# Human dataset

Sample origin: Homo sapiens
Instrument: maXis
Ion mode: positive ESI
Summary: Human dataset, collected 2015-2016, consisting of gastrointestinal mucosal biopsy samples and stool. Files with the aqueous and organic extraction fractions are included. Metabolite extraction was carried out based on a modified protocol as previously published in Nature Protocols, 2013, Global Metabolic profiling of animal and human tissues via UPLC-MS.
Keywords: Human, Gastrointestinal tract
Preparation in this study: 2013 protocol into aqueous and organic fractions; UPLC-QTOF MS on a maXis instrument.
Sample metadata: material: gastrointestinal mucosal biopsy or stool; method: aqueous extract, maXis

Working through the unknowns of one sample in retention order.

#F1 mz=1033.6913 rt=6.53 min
102.0547 (40, C4H8NO2+), 104.0518 (38), 110.0701 (43), 120.0796 (100), 129.1011 (97), 136.0757 (88, C8H10NO+), 141.0973 (27), 156.0766 (33), 159.0927 (78), 167.0807 (28, C8H11N2O2+), 185.0915 (27, C8H13N2O3+), 199.0678 (38), 201.0713 (39), 212.1020 (27), 215.1355 (42, C8H20N2NaO3+), 226.1202 (41), 229.1000 (40), 244.0975 (31), 247.0768 (29), 257.1242 (28), 272.1106 (34), 276.1658 (29), 277.1160 (35), 285.1578 (32), 453.2310 (27), 521.2716 (29), 557.2982 (27), 823.5146 (58, C40H82NaO11P2+)
What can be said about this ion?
Tentatively the lipid LPC O-18:2 (C26H52NO6P, [2M+Na]+). This ion alone may not settle the call. (p = 0.58)

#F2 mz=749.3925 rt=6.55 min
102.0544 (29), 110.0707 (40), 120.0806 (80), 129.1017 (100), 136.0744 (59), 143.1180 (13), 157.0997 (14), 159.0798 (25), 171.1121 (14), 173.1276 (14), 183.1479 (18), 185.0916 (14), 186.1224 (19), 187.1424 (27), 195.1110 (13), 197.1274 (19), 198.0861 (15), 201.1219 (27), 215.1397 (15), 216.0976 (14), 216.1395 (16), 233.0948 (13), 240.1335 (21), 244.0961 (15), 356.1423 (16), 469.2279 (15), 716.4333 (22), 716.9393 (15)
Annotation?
Low-mass fragments fit 102.0544 C4H8NO2+.

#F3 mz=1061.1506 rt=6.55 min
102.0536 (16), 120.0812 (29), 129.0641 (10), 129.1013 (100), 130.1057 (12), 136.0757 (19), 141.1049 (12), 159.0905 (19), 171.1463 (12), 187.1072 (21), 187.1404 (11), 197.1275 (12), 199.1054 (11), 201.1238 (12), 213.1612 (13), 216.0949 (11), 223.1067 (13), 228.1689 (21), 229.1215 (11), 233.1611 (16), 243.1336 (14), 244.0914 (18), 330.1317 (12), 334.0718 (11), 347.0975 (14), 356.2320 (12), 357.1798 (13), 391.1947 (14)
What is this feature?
Low-mass fragments fit 102.0536 C4H8NO2+.
